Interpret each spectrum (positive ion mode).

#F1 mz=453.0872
129.0184:100[C5H5O4+] 69.0342:88[C4H5O+] 87.0446:62[C4H7O2+] 243.0500:38[C10H11O7+] 215.0551:35[C9H11O6+] 157.0133:27[C6H5O5+] 261.0606:23[C10H13O8+] 155.0340:21[C7H7O4+] 197.0446:19[C9H9O5+] 147.0289:18[C5H7O5+]
Result: Likely formula C16H20O15 ([M+H]+, ion C16H21O15+). It comes off at 2.3 min.

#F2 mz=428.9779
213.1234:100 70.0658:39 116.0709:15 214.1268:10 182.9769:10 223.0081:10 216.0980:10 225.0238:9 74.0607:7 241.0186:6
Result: Low-mass fragments fit 116.0709 C5H10NO2+, 74.0607 C3H8NO+, 70.0658 C4H8N+. Often a marker: 70.0658 (proline immonium); isomers are possible. No confident formula. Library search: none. It comes off at 2.4 min.

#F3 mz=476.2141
129.1024:100[C6H13N2O+] 146.0601:94[C9H8NO+] 237.0870:57[C11H13N2O4+] 240.1342:28[C11H18N3O3+] 158.0601:27[C10H8NO+] 175.0867:18[C10H11N2O+] 84.0813:13[C5H10N+] 222.1238:11[C11H16N3O2+] 219.0765:7[C11H11N2O3+] 175.1190:7[C6H15N4O2+]
Result: Likely formula C22H29N5O7 ([M+H]+, ion C22H30N5O7+). It comes off at 2.4 min.
Candidates for C22H29N5O7 [M+H]+, with the chance of each: NCCCCC(NC(=O)C1CCC(=O)N1)C(=O)NC(CC1(O)C(=O)Nc2ccccc21)C(=O)O (in silico): 0.19 | not listed: 0.81

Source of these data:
Organism: Vipera
Mass spectrometer: Q Exactive HF
Preparation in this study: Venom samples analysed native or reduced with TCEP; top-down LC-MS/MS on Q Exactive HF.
Material: venom
Treatment: native (not reduced)
Title: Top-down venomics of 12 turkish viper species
Keywords: Venom, Top-down proteomics, Top-down venomics
Accession: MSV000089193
